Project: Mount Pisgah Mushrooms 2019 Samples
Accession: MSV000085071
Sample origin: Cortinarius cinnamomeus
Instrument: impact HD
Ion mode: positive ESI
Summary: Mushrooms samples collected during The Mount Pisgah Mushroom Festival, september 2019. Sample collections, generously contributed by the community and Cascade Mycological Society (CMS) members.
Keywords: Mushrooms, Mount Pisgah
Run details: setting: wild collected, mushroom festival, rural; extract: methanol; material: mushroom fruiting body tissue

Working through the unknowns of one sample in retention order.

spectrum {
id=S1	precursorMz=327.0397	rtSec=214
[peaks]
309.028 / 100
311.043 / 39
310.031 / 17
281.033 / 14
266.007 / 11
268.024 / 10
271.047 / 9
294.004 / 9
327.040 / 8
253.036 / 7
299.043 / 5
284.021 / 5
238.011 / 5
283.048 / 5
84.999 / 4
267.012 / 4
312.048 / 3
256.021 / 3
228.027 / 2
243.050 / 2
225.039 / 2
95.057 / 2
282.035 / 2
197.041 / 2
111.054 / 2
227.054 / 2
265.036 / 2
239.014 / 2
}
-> Tentative composition C14H7F4N2O3+.

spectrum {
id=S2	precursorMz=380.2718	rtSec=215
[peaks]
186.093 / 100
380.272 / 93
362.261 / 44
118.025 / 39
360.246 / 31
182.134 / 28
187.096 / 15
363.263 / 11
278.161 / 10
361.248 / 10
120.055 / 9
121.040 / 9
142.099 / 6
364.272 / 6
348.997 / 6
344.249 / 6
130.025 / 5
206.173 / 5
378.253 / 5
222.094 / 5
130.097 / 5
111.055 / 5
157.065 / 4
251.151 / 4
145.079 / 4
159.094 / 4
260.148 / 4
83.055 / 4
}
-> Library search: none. No confident formula. Precursor loses H2O to 362.261. Fragments with one fitting formula: 120.055 C6H6N3+.

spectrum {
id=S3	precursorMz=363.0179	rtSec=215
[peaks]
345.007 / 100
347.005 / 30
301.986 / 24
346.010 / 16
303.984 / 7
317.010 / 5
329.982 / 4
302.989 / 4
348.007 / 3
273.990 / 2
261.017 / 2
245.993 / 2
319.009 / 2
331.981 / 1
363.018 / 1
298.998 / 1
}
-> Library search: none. Formula candidates: C15H6F3N4O2S+, score 0.32. Precursor loses H2O to 345.007.

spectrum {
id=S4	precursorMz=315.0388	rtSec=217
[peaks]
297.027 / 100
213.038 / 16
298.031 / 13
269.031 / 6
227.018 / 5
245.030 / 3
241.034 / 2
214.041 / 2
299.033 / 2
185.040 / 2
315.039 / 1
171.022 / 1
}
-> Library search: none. Formula candidates: C16H6F3N2O2+, score 0.83. Top candidate: [M+H]+ of C16H5F3N2O2. Precursor loses H2O to 297.027.

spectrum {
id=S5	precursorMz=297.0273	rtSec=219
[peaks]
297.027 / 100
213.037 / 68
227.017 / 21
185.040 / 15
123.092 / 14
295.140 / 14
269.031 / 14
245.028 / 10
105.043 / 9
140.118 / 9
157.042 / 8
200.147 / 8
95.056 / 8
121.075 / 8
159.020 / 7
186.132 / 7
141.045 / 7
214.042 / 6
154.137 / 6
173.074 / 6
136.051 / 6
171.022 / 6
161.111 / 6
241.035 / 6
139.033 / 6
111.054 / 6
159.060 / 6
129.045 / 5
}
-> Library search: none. No confident formula. Precursor loses CO to 269.031. Fragments with one fitting formula: 129.045 C8H5N2+, 121.075 C7H9N2+.

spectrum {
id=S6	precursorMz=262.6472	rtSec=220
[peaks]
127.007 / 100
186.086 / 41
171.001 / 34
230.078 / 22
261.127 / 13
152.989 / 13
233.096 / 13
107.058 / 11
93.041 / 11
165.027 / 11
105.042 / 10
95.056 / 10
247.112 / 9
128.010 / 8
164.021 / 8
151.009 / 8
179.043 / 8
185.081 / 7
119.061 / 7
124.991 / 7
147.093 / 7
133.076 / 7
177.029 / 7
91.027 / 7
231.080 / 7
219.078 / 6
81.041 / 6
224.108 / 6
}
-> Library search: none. No confident formula.

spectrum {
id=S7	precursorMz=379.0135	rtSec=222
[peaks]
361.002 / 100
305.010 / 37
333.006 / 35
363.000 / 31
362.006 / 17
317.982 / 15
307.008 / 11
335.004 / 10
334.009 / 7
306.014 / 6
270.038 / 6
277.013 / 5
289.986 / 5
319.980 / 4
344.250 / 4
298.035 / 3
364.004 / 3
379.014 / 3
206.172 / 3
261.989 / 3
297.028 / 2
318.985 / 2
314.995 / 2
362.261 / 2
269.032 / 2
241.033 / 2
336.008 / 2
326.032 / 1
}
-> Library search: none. No confident formula. Precursor loses H2O to 361.002, CH2O2 to 333.006.

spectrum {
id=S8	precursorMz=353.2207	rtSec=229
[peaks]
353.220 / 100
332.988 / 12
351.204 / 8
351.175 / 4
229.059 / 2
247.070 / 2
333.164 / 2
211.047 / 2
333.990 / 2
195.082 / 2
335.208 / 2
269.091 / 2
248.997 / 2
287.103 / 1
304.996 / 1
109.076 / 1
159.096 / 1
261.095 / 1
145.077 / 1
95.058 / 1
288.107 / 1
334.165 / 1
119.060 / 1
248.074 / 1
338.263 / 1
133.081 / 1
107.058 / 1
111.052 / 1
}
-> Tentative composition C20H30N2NaO2+. A better scan would help confirm this.

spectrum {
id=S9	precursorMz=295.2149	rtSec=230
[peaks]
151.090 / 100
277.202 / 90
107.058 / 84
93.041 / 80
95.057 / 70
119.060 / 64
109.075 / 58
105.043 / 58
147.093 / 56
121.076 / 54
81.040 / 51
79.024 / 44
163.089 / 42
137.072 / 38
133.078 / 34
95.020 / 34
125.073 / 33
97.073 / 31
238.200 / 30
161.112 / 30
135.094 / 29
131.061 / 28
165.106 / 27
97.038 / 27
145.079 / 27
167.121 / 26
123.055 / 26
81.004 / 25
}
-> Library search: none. No confident formula. Fragments with one fitting formula: 131.061 C8H7N2+, 121.076 C7H9N2+, 119.060 C7H7N2+.

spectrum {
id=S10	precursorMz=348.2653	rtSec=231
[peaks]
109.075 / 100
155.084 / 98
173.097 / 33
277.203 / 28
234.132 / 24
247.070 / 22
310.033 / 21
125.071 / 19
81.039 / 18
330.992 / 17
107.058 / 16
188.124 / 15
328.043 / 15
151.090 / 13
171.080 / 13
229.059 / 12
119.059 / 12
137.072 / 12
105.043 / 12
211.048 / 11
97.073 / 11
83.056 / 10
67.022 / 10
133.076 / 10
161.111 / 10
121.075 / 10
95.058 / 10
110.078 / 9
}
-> Tentative composition C20H34N3O2+. This ion alone may not settle the call.

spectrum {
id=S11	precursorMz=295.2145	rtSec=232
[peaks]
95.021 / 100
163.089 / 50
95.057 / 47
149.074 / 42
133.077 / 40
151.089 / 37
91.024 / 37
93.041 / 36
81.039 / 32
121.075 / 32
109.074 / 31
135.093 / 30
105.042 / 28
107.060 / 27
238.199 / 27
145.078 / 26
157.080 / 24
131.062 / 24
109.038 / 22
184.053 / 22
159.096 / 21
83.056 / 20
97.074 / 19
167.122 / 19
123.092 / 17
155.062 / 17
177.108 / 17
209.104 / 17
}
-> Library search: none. No confident formula. Fragments with one fitting formula: 123.092 C7H11N2+, 107.060 C6H7N2+.

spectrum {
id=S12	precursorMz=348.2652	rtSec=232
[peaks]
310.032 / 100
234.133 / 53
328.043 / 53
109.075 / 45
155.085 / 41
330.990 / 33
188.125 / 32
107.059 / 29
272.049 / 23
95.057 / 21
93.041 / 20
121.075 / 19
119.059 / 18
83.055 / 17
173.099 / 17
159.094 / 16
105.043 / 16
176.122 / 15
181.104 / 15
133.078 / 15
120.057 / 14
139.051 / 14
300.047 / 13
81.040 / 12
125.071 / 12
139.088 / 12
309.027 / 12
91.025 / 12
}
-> Tentative composition C20H34N3O2+. This ion alone may not settle the call. Much of the strong signal is not assigned to this ion.

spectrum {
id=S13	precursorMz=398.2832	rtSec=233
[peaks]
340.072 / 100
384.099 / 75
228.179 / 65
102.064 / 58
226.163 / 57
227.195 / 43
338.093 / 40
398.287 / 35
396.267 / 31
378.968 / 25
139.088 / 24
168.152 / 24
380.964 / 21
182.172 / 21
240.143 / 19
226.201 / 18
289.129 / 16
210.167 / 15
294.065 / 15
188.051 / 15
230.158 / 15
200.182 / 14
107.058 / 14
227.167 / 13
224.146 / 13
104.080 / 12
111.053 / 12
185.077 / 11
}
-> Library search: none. No confident formula.

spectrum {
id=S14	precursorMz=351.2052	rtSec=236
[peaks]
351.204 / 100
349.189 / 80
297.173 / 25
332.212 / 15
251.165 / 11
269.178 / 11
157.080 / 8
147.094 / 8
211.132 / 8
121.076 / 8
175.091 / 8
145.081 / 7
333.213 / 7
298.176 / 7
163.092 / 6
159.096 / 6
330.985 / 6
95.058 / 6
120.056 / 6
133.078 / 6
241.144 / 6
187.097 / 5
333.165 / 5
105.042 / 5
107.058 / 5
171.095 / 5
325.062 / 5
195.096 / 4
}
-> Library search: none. No confident formula. Precursor loses 3 H2O to 297.173. Fragments with one fitting formula: 121.076 C7H9N2+.

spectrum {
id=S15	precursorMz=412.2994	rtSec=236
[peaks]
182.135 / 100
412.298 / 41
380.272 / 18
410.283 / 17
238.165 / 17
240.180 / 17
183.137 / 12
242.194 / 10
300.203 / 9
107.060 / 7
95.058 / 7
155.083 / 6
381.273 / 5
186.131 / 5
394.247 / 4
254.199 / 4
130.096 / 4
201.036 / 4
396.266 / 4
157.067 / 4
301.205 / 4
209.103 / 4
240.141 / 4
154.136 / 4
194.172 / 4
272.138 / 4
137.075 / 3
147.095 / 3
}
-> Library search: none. No confident formula. Precursor loses CH4O to 380.272. Fragments with one fitting formula: 107.060 C6H7N2+.

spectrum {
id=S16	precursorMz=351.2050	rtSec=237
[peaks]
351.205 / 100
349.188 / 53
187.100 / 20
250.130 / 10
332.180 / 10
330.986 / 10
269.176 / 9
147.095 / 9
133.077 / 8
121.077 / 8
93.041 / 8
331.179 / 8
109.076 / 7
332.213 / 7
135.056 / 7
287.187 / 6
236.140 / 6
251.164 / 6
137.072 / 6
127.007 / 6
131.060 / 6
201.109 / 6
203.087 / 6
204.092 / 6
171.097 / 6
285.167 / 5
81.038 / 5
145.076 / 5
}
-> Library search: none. No confident formula. Precursor loses CH2O2 + H2O to 287.187. Fragments with one fitting formula: 145.076 C9H9N2+, 131.060 C8H7N2+, 109.076 C6H9N2+.

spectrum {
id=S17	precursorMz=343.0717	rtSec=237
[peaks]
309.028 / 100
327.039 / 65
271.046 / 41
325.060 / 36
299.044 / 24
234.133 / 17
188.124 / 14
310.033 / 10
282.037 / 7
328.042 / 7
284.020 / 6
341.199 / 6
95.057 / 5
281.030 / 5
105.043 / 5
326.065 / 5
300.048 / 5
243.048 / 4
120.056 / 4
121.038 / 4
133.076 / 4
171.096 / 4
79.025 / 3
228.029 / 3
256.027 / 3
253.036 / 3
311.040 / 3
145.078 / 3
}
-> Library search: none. Formula candidates: C12H15N4O6S+, score 0.31. Precursor loses H2O to 325.060.

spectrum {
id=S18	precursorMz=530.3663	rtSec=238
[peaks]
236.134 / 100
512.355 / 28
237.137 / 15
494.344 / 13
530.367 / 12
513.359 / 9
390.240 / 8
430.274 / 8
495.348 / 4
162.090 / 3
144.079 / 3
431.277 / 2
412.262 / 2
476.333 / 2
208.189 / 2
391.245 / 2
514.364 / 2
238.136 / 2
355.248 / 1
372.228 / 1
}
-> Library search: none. No confident formula. Precursor loses H2O to 512.355, 2 H2O to 494.344.

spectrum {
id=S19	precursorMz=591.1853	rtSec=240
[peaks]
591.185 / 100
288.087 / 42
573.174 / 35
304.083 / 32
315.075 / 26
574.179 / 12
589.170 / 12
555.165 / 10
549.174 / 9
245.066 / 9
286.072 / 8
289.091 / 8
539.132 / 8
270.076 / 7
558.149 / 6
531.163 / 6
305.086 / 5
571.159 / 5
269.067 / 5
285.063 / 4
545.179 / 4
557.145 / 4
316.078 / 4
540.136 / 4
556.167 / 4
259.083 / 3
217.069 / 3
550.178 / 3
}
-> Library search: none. No confident formula. Precursor loses H2O to 573.174, 2 H2O to 555.165, C2H2O to 549.174, C2H4O2 to 531.163.
